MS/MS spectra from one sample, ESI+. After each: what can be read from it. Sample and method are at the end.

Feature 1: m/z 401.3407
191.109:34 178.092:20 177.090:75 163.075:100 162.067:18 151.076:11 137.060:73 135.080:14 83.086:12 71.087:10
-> Ion formula probably C27H45O2+. A better scan would help confirm this. Estimated probability 0.84. RT 1543 s.
Peak assignments: 83.086 C6H11+; 135.080 C9H11O+; 137.060 C8H9O2+; 151.076 C9H11O2+; 162.067 C10H10O2+•; 163.075 C10H11O2+
Candidates for C27H44O2 [M+H]+, with the chance of each: CC(C)=CCCC(C)CCCC(C)CCCC1(C)CCc2cc(O)cc(C)c2O1 (0.06); CC(=CCCC(C)CCCC1(C)CCc2cc(O)cc(C)c2O1)CCCC(C)C (0.05); none of these (0.89)

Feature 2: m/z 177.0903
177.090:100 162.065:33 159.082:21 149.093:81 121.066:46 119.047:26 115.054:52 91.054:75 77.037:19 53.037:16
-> The ion is C11H13O2+. RT 1545 s.

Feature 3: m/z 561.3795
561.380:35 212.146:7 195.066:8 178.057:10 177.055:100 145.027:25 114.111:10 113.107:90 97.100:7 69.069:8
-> Tentatively COc1cc(C=CC(=O)OCC2COC(=O)CCCCCCCCCCCCCCCCCCCO2)ccc1O (C33H52O7, [M+H]+). A better scan would help confirm this. Estimated probability 0.69. RT 1544 s.
Peak assignments: 69.069 C5H9+; 97.100 C7H13+; 145.027 C9H5O2+; 177.055 C10H9O3+; 561.380 C33H53O7+ (precursor)
Candidates for C33H52O7 [M+H]+, with the chance of each: COc1cc(C=CC(=O)OCC2COC(=O)CCCCCCCCCCCCCCCCCCCO2)ccc1O (0.69); none of these (0.31)

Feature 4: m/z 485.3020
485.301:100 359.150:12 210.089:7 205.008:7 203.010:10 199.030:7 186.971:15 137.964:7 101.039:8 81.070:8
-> Ion formula probably C28H46KO4+. This ion alone may not settle the call. RT 1557 s.

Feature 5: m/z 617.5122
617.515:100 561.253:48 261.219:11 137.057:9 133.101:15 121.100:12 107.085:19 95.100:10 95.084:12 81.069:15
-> Ion formula probably C39H69O5+. RT 1551 s.

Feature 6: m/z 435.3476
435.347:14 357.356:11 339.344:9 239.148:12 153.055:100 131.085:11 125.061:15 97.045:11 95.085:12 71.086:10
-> Ion formula probably C27H47O4+. A better scan would help confirm this. Estimated probability 0.90. RT 1548 s.
Peak assignments: 71.086 C5H11+; 95.085 C7H11+; 131.085 C10H11+; 153.055 C8H9O3+; 435.347 C27H47O4+ (precursor)

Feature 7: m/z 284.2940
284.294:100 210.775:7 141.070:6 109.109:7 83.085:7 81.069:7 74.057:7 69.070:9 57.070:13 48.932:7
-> The ion is C18H38NO+. RT 1554 s.

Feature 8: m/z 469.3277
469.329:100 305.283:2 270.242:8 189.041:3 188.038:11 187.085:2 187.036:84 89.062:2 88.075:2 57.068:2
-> Ion formula probably C28H46NaO4+. This ion alone may not settle the call. Estimated probability 0.89. RT 1555 s.
Peak assignments: 187.036 C9H8NaO3+; 469.329 C28H46NaO4+ (precursor)

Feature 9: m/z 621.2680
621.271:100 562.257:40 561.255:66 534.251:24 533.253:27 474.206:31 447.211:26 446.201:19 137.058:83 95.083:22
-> No confident formula. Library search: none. RT 1541 s.

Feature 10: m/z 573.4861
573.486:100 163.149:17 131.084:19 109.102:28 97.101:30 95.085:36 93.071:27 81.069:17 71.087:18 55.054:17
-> Ion formula probably C37H65O4+. RT 1529 s.

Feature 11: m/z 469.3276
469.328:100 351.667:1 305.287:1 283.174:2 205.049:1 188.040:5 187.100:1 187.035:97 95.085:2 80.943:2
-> Ion formula probably C30H45O4+. A better scan would help confirm this. RT 1528 s.

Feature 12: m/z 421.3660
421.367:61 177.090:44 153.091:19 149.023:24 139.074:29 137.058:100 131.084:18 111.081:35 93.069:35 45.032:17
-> The ion is C27H49O3+. A better scan would help confirm this. RT 1549 s.

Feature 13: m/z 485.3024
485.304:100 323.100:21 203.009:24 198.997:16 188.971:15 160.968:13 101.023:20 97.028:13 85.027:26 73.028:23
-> Ion formula probably C28H46KO4+. This ion alone may not settle the call. RT 1533 s.

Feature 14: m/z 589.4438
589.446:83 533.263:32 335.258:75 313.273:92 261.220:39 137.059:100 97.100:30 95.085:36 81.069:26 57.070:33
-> Ion formula probably C36H61O6+. A better scan would help confirm this. Estimated probability 0.82. RT 1542 s.
Peak assignments: 57.070 C4H9+; 81.069 C6H9+; 95.085 C7H11+; 137.059 C8H9O2+; 261.220 C18H29O+; 313.273 C19H37O3+; 335.258 C21H35O3+; 589.446 C36H61O6+ (precursor)

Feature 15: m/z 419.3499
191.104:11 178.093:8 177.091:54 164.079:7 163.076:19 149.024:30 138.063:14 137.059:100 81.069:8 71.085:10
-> C27H47O3+; most likely C27H46O3 as [M+H]+. No structure assigned. Class: Prenol lipids. Estimated probability 0.85. RT 1541 s.
Peak assignments: 71.085 C5H11+; 81.069 C6H9+; 137.059 C8H9O2+; 163.076 C10H11O2+; 177.091 C11H13O2+
Candidates for C27H46O3 [M+H]+, with the chance of each: Cc1cc(O)cc2c1OC(C)(CCCC(C)CCCC(C)CCCC(C)CO)CC2 (0.10); none of these (0.90)

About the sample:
Mass spectrometer: Bruker Daltonics maXis series
Preparation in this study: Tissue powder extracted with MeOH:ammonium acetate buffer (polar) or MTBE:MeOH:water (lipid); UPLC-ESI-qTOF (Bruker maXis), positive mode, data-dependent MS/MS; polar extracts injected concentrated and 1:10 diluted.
Run type: pooled QC
Method: concentrated injection, positive mode
Data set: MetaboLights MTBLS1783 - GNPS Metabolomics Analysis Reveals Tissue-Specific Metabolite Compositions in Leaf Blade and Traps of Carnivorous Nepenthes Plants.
